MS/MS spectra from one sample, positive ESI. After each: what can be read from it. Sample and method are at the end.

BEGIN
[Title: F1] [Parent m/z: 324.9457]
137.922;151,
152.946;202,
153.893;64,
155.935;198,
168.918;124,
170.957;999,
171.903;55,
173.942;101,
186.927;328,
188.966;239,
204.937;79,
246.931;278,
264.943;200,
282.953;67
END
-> Likely inorganic or metal-containing ion. Estimated probability 0.80. Retention 302 s.

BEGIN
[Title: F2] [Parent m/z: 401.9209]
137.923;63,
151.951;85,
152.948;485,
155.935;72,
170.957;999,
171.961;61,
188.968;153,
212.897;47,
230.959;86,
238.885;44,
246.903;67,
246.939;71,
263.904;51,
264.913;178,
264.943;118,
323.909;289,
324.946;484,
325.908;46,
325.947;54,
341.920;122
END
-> Likely inorganic or metal-containing ion. Estimated probability 0.80. Retention 302 s.

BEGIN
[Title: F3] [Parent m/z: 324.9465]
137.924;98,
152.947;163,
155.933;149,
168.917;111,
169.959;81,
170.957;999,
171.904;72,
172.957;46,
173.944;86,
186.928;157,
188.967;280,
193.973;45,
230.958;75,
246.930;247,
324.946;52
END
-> Likely inorganic or metal-containing ion. Estimated probability 0.80. Retention 303 s.

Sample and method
Mass spectrometer: ESI-qQTOF Impact II
Run details: run type: blank; method: positive mode LC-MS/MS
Title: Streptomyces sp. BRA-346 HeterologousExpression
